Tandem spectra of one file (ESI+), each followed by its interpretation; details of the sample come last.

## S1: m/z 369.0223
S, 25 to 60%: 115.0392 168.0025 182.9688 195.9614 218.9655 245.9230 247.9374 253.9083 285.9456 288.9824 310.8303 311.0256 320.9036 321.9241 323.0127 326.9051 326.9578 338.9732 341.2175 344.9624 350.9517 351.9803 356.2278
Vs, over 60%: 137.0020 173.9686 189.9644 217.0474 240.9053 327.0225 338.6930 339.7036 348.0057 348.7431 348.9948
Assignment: Reads as inorganic or metal-containing ion. (p = 0.65). RT 244 s.

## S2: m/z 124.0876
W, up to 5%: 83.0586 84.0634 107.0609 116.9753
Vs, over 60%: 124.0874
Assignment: Ion formula probably C6H10N3+. A better scan would help confirm this. RT 496 s.

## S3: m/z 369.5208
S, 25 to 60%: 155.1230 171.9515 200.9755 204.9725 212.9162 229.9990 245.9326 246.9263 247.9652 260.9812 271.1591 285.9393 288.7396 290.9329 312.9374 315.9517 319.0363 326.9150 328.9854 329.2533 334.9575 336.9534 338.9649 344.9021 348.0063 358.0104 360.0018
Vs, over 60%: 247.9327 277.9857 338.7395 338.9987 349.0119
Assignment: Reads as inorganic or metal-containing ion. (p = 0.65). RT 339 s.

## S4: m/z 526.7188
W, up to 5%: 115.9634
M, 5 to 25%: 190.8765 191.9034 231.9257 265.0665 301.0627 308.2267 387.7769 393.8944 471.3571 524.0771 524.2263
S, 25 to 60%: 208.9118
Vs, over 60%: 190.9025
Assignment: Reads as inorganic or metal-containing ion. (p = 0.80). RT 560 s.

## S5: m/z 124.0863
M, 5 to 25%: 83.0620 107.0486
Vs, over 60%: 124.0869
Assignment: The ion is C6H10N3+. A better scan would help confirm this. RT 442 s.

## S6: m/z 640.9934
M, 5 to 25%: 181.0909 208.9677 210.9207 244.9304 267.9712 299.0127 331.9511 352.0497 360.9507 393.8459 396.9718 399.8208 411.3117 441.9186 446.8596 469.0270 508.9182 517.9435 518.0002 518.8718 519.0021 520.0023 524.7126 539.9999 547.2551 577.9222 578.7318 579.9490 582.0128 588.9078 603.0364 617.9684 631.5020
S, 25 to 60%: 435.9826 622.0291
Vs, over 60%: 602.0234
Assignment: Reads as inorganic or metal-containing ion. (p = 0.65). RT 120 s.

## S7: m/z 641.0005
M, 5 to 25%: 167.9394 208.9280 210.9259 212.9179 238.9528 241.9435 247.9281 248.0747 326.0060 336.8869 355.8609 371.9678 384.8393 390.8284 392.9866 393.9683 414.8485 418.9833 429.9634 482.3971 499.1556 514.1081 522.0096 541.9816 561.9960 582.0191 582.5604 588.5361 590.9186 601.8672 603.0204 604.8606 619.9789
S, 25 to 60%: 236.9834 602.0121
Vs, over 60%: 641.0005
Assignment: Reads as inorganic or metal-containing ion. (p = 0.65). RT 94 s.

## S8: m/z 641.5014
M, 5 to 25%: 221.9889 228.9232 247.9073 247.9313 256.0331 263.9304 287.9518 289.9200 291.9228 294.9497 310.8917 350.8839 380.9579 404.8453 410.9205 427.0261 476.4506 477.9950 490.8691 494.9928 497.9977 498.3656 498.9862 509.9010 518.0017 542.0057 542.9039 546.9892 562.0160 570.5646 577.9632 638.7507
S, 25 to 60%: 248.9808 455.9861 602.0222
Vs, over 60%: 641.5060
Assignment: Reads as inorganic or metal-containing ion. (p = 0.65). RT 173 s.

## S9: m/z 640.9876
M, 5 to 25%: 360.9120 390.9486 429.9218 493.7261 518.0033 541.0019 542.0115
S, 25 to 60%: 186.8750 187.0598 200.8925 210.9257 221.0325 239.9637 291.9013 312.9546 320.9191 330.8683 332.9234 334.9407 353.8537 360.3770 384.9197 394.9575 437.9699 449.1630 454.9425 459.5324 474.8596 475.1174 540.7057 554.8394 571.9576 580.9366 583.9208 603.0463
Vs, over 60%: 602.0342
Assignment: Reads as inorganic or metal-containing ion. (p = 0.65). RT 60 s.

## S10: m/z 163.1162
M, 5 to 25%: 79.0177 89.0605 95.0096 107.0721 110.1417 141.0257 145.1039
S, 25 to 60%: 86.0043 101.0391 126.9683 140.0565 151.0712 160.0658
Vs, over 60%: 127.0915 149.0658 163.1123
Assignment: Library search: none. No formula scored well. RT 225 s.

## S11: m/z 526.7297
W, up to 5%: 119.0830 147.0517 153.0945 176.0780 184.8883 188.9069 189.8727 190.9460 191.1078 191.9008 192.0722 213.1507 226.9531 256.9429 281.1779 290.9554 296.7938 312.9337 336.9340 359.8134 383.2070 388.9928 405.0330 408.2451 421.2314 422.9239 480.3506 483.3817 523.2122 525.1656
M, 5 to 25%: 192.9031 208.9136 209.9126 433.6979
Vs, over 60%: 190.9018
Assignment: Reads as inorganic or metal-containing ion. (p = 0.80). RT 561 s.

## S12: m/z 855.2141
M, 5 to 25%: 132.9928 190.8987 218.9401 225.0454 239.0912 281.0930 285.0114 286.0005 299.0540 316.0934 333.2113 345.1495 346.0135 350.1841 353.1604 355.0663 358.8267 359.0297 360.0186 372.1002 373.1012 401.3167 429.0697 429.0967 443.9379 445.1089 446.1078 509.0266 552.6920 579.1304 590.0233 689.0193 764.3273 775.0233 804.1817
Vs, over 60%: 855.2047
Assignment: Ion formula probably C42H40NaO18+. A better scan would help confirm this. (p = 0.77). RT 558 s.
Peaks: 239.0912 C12H15O5+; 281.0930 C19H14NaO+; 299.0540 C16H11O6+; 316.0934 C17H16O6+•; 345.1495 C23H21O3+; 346.0135 C10H11NaO12+•; 350.1841 C21H27NaO3+•; 353.1604 C18H25O7+; 355.0663 C15H15O10+; 372.1002 C23H16O5+•; 429.0967 C25H17O7+; 445.1089 C20H22NaO10+; 579.1304 C24H28NaO15+; 855.2047 C42H40NaO18+ (precursor)

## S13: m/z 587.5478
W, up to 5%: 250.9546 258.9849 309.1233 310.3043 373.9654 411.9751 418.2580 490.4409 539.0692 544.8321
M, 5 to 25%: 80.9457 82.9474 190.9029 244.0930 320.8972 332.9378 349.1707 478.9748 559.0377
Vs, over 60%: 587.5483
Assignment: Ion formula probably C36H72N2NaO2+. Another ion of the same compound would help confirm this. RT 523 s.

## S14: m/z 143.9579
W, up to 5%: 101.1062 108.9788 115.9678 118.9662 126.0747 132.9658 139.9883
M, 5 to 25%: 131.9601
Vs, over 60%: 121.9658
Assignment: Reads as inorganic or metal-containing ion. A better scan would help confirm this. (p = 0.78). RT 590 s.

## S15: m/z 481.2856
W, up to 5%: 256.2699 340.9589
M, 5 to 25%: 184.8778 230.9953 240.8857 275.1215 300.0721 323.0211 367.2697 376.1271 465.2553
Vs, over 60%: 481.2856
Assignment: Ion formula probably C28H43NaO3P+. Another ion of the same compound would help confirm this. RT 496 s.

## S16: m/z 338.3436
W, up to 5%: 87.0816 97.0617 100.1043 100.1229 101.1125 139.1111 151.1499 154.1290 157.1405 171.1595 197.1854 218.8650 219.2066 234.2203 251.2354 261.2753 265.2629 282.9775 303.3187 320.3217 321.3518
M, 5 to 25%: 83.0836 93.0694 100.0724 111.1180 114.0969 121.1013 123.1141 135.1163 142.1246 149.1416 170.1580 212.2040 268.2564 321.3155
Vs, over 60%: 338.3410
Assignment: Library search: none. No formula scored well. Mass differences fit NH3 to 321.3155. RT 493 s.

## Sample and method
Sample metadata: blank injection
